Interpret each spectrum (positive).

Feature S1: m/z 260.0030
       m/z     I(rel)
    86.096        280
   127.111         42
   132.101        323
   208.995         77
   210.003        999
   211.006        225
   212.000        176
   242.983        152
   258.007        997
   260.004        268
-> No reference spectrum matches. No formula scored well. Mass differences fit CH4S to 212.000. Elutes at 574 s.

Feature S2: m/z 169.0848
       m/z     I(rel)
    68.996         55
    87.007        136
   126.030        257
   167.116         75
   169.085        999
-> Likely formula C9H12O3 ([M+H]+, ion C9H13O3+). Confidence 0.83. Elutes at 359 s.
Assigned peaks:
  68.996 C3HO2+
  87.007 C3H3O3+ loss of C6H10
  169.085 C9H13O3+ (precursor)

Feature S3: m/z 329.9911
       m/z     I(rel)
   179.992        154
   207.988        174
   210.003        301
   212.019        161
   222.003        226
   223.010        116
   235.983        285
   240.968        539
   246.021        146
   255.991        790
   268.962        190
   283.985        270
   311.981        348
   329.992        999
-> Tentative composition C12H12NO4S3+. Confidence 0.69. Elutes at 449 s.
Assigned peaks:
  179.992 C8H6NS2+
  207.988 C9H6NOS2+
  210.003 C9H8NOS2+
  212.019 C9H10NOS2+
  222.003 C10H8NOS2+
  235.983 C10H6NO2S2+ loss of C2H6O2S
  246.021 C12H8NO3S+ loss of H4OS2
  255.991 C10H10NOS3+ loss of C2H2O3
  283.985 C11H10NO2S3+ loss of CH2O2
  311.981 C12H10NO3S3+ loss of H2O
  329.992 C12H12NO4S3+ (precursor)

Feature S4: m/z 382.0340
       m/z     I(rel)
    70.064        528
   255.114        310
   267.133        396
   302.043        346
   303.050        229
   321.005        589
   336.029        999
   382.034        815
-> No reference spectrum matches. No formula scored well. Mass differences fit CH2O2 to 336.029. Small ions: 70.064 C4H8N+. Elutes at 391 s.

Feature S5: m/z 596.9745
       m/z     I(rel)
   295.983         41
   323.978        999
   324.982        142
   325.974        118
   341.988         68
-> Reads as inorganic or metal-containing ion. Confidence 0.80. Elutes at 409 s.

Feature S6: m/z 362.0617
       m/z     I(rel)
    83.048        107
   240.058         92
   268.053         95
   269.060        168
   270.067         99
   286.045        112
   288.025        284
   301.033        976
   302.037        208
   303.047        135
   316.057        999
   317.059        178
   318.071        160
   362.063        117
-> Tentative composition C16H16N3O3S2+. Confidence 0.52. Elutes at 372 s.
Assigned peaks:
  83.048 C5H7O+
  240.058 C13H10N3S+
  270.067 C14H12N3OS+ loss of C2H4O2S
  286.045 C14H12N3S2+ loss of C2H4O3
  288.025 C13H10N3OS2+ loss of C3H6O2
  316.057 C15H14N3OS2+ loss of CH2O2
  318.071 C15H16N3OS2+ loss of CO2
  362.063 C16H16N3O3S2+ (precursor)

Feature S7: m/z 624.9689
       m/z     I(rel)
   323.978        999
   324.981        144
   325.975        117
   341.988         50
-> Reads as inorganic or metal-containing ion. Confidence 0.80. Elutes at 414 s.

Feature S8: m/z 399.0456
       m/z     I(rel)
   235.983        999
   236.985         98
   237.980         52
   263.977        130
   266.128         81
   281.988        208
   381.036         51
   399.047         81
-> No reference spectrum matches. Formula candidates: C19H15N2O4S2+ (91% of fragment height). Elutes at 490 s.

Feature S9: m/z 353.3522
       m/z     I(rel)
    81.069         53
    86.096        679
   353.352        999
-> Tentative composition C22H45N2O+. Confidence 0.76. Elutes at 702 s.
Assigned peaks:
  81.069 C6H9+
  86.096 C5H12N+
  353.352 C22H45N2O+ (precursor)

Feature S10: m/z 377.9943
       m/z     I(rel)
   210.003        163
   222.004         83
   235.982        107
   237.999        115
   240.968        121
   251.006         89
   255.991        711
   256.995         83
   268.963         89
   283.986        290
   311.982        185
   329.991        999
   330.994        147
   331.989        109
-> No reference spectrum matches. No formula scored well. Mass differences fit CH2O2 to 331.989, CH4S to 329.991. Elutes at 446 s.

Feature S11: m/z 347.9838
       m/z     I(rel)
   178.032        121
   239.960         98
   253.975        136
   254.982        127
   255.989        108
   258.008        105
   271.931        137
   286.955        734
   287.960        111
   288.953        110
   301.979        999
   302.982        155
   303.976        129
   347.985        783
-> Reads as inorganic or metal-containing ion. Confidence 0.80. Elutes at 553 s.

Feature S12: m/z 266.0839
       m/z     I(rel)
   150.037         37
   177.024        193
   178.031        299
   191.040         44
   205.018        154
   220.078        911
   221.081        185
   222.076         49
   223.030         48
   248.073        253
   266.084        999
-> Likely formula C13H15NO3S ([M+H]+, ion C13H16NO3S+). Confidence 0.74. Elutes at 428 s.
Candidates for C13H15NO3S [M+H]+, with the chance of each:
  0.13 3-Methyl-2-(3-oxo-1,2-benzothiazol-2(3H)-yl)pentanoic acid, CCC(C)C(C(=O)O)n1sc2ccccc2c1=O
  0.87 not listed
Assigned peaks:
  150.037 C8H8NS+
  178.031 C9H8NOS+ loss of C4H8O2
  220.078 C12H14NOS+ loss of CH2O2
  248.073 C13H14NO2S+ loss of H2O
  266.084 C13H16NO3S+ (precursor)

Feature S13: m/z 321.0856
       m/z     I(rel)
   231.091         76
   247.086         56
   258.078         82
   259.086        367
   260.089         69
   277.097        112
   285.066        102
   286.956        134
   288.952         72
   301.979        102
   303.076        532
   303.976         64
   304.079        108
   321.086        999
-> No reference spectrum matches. Formula candidates: C18H13N2O4+ (49% of fragment height). The first would be C18H12N2O4 as [M+H]+. Under C18H13N2O4+: fragment formulas: 303.076 C18H11N2O3+, 277.097 C17H13N2O2+, 259.086 C17H11N2O+, 247.086 C16H11N2O+, 231.091 C16H11N2+. Mass differences fit H2O to 303.076, 2 H2O to 285.066, CO2 to 277.097, C2H2O3 to 247.086. Elutes at 348 s.

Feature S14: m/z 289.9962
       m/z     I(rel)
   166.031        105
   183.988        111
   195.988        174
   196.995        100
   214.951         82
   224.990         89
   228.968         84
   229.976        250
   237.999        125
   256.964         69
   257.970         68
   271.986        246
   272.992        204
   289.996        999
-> Reads as metal adduct ion. Confidence 0.56. Elutes at 308 s.

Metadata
Source: Burkholderia
Mass spectrometer: impact
Preparation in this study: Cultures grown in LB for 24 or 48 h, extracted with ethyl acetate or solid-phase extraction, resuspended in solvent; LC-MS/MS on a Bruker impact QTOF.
Strain: Burkholderia cenocepacia J2315
Medium: LB
Time: 48 h
Extract: ethyl acetate
Data set: Burkholderia trimethoprim LB
MassIVE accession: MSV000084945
